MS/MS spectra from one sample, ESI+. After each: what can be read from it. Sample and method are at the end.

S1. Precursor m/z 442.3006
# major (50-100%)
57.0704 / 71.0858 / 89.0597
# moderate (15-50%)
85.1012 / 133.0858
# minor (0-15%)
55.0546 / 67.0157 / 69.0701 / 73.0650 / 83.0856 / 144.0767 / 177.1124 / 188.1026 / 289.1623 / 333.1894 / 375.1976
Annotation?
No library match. Tentative formulas, best first: C20H44NO9+ (79% of fragment height). If right, neutral C20H40O9, [M+NH4]+. Under C20H44NO9+: assigned ions: 177.1124 C8H17O4+, 133.0858 C6H13O3+, 89.0597 C4H9O2+, 85.1012 C6H13+, 83.0856 C6H11+, 73.0650 C4H9O+, 71.0858 C5H11+, 69.0701 C5H9+, 57.0704 C4H9+, 55.0546 C4H7+. tR 416 s.

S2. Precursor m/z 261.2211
# major (50-100%)
261.2212 [precursor]
# moderate (15-50%)
67.0546 [C5H7+] / 81.0700 [C6H9+] / 93.0699 [C7H9+] / 95.0855 [C7H11+] / 107.0855 [C8H11+] / 121.1011 [C9H13+] / 243.2107 [C18H27+ (H2O lost)]
# minor (0-15%)
69.0702 [C5H9+] / 79.0544 [C6H7+] / 109.1011 [C8H13+] / 131.0853 [C10H11+] / 135.1167 [C10H15+] / 149.0961 [C10H13O+] / 149.1324 [C11H17+] / 159.1168 [C12H15+] / 161.1325 [C12H17+] / 173.1324 [C13H17+ (C5H12O lost)]
What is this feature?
A weak lead: FA 18:3, C18H30O2, [M+H-H2O]+. tR 417 s.

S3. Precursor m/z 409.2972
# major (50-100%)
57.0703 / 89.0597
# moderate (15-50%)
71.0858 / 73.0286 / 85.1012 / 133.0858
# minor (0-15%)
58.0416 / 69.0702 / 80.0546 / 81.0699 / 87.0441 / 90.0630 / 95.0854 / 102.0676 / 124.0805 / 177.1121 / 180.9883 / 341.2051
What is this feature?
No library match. Tentative formulas, best first: C21H45O5S+ (83% of fragment height). Small ions: 133.0858 C6H13O3+, 95.0854 C7H11+, 89.0597 C4H9O2+, 87.0441 C4H7O2+, 85.1012 C6H13+, 81.0699 C6H9+, 73.0286 C3H5O2+, 71.0858 C5H11+, 69.0702 C5H9+, 57.0703 C4H9+. Commonly read as 133.0858 (polyethylene glycol unit), 89.0597 (polyethylene glycol unit), though other structures fit. tR 417 s.

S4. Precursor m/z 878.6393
# major (50-100%)
89.0597 [C4H9O2+] / 133.0858 [C6H13O3+]
# moderate (15-50%)
57.0704 [C4H9+] / 71.0858 [C5H11+] / 85.1013 [C6H13+] / 87.0441 [C4H7O2+]
# minor (0-15%)
69.0702 [C5H9+] / 73.0651 [C4H9O+] / 117.0909 [C6H13O2+] / 131.0703 [C6H11O3+] / 177.1122 [C8H17O4+]
Which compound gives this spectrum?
Tentatively CCCCCCCCCCCCCOCCOCCOCCOCCOCCOCCOCCOCCOCCOCCOCCOCCOCCOCCOCCO or a related isomer (C43H88O16, [M+NH4]+). tR 418 s.
Ranked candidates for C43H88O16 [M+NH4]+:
CCCCCCCCCCCCCOCCOCCOCCOCCOCCOCCOCCOCCOCCOCCOCCOCCOCCOCCOCCO: 28%
CC(C)CCCCCCCCCCOCCOCCOCCOCCOCCOCCOCCOCCOCCOCCOCCOCCOCCOCCOCCO: 7%
other: 65%

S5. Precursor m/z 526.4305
# major (50-100%)
57.0703 [C4H9+] / 89.0597 / 133.0858
# moderate (15-50%)
71.0858 [C5H11+] / 85.1013 [C6H13+] / 177.1120
# minor (0-15%)
69.0701 [C5H9+] / 99.1168 [C7H15+] / 327.2010 [C14H31O8+] / 509.4040 [C27H57O8+ (NH3 lost)]
Best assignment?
Tentatively CCCCCCCCCCCCCOCCOCCOCCOCCOCCOCCOCCO or a related isomer (C27H56O8, [M+NH4]+). Likely class: Organooxygen compounds. tR 418 s.
Ranked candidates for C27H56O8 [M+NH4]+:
CCCCCCCCCCCCCOCCOCCOCCOCCOCCOCCOCCO: 69%
CC(C)CCCCCCCCCCOCCOCCOCCOCCOCCOCCOCCO: 4%
other: 27%

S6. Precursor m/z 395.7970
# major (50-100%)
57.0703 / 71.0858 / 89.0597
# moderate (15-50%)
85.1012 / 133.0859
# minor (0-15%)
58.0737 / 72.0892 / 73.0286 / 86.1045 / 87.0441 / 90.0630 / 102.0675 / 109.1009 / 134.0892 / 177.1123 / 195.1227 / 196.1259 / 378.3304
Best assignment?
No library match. No formula scored well. Small ions: 133.0859 C6H13O3+, 109.1009 C8H13+, 89.0597 C4H9O2+, 87.0441 C4H7O2+, 85.1012 C6H13+, 73.0286 C3H5O2+, 71.0858 C5H11+, 57.0703 C4H9+. Commonly read as 133.0859 (polyethylene glycol unit), 89.0597 (polyethylene glycol unit), though other structures fit. tR 420 s.

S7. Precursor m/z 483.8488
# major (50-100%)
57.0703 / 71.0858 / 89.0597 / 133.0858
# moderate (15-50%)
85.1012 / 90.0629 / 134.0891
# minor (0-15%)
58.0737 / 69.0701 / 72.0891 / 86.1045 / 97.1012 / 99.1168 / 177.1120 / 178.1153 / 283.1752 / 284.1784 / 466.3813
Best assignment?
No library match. No formula scored well. Small ions: 133.0858 C6H13O3+, 97.1012 C7H13+, 89.0597 C4H9O2+, 85.1012 C6H13+, 71.0858 C5H11+, 69.0701 C5H9+, 57.0703 C4H9+. Commonly read as 133.0858 (polyethylene glycol unit), 89.0597 (polyethylene glycol unit), though other structures fit. tR 421 s.

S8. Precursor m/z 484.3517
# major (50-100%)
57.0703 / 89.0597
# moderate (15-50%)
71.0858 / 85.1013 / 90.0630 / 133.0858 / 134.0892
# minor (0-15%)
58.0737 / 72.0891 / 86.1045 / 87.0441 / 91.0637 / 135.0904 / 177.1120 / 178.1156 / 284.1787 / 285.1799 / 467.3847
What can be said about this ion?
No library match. No formula scored well. Small ions: 133.0858 C6H13O3+, 89.0597 C4H9O2+, 87.0441 C4H7O2+, 85.1013 C6H13+, 71.0858 C5H11+, 57.0703 C4H9+. Commonly read as 133.0858 (polyethylene glycol unit), 89.0597 (polyethylene glycol unit), though other structures fit. tR 422 s.

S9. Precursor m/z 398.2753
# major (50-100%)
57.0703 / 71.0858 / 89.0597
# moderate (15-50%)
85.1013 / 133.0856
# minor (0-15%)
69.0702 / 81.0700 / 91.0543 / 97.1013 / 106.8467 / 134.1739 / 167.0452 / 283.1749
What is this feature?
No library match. Tentative formulas, best first: C18H40NO8+ (88% of fragment height). Small ions: 133.0856 C6H13O3+, 97.1013 C7H13+, 89.0597 C4H9O2+, 85.1013 C6H13+, 81.0700 C6H9+, 71.0858 C5H11+, 69.0702 C5H9+, 57.0703 C4H9+. Commonly read as 133.0856 (polyethylene glycol unit), 89.0597 (polyethylene glycol unit), though other structures fit. tR 422 s.

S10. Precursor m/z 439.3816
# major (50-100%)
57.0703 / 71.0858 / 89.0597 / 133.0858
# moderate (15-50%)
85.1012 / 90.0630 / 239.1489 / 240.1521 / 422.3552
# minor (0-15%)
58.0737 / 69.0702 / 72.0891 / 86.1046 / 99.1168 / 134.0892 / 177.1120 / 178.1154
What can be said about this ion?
Ion C23H52NO6+, likely [M+NH4]+ of C23H48O6; structure open. What was isolated is the M+1 isotope of that ion. tR 423 s.

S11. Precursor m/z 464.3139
# major (50-100%)
89.0597
# moderate (15-50%)
57.0703 [C4H9+] / 71.0858 [C5H11+] / 85.1013 [C6H13+] / 133.0860
# minor (0-15%)
69.0702 [C5H9+] / 73.0649 [C4H9O+] / 83.0857 [C6H11+] / 97.1011 [C7H13+] / 99.1167 [C7H15+] / 177.1115 / 283.1762
Identity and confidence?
Best ion formula, uncertain: C23H47NO6P+. A better scan would help confirm this. tR 423 s.

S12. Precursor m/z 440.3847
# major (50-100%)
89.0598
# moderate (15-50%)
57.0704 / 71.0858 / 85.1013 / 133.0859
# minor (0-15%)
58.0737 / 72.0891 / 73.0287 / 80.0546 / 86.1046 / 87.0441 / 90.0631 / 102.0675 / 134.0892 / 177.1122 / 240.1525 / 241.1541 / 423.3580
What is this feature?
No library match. No formula scored well. Small ions: 133.0859 C6H13O3+, 89.0598 C4H9O2+, 87.0441 C4H7O2+, 85.1013 C6H13+, 73.0287 C3H5O2+, 71.0858 C5H11+, 57.0704 C4H9+. Commonly read as 133.0859 (polyethylene glycol unit), 89.0598 (polyethylene glycol unit), though other structures fit. tR 424 s.

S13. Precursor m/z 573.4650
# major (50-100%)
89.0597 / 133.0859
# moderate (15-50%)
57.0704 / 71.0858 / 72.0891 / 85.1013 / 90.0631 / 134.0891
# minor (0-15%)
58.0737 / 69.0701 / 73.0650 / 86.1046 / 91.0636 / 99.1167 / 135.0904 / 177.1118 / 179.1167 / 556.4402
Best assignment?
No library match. No formula scored well. Small ions: 133.0859 C6H13O3+, 99.1167 C7H15+, 89.0597 C4H9O2+, 85.1013 C6H13+, 73.0650 C4H9O+, 71.0858 C5H11+, 69.0701 C5H9+, 57.0704 C4H9+. Commonly read as 133.0859 (polyethylene glycol unit), 89.0597 (polyethylene glycol unit), though other structures fit. tR 424 s.

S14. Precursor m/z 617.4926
# major (50-100%)
57.0704 [C4H9+] / 89.0597 [C4H9O2+] / 133.0859 [C6H13O3+]
# moderate (15-50%)
71.0858 [C5H11+] / 72.0890 / 85.1013 [C6H13+] / 90.0629 / 134.0894
# minor (0-15%)
58.0737 / 69.0701 [C5H9+] / 73.0649 [C4H9O+] / 83.0857 [C6H11+] / 86.1045 / 87.0441 [C4H7O2+] / 91.0640 / 117.0913 [C6H13O2+] / 135.0907 / 177.1117 [C8H17O4+]
What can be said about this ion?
Best ion formula, uncertain: C30H69N2O10+. This ion alone may not settle the call. tR 424 s.

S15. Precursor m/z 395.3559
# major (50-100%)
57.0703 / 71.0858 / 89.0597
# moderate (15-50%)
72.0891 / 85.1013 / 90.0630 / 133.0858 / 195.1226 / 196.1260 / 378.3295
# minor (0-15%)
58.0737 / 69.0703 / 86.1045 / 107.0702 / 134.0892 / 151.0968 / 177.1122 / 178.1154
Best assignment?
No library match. No formula scored well. Mass differences fit NH3 to 378.3295. Small ions: 151.0968 C6H15O4+, 133.0858 C6H13O3+, 89.0597 C4H9O2+, 85.1013 C6H13+, 71.0858 C5H11+, 69.0703 C5H9+, 57.0703 C4H9+. Commonly read as 133.0858 (polyethylene glycol unit), 89.0597 (polyethylene glycol unit), though other structures fit. tR 425 s.

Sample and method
Source given for the study: environmental samples
Mass spectrometer: Q Exactive
Method: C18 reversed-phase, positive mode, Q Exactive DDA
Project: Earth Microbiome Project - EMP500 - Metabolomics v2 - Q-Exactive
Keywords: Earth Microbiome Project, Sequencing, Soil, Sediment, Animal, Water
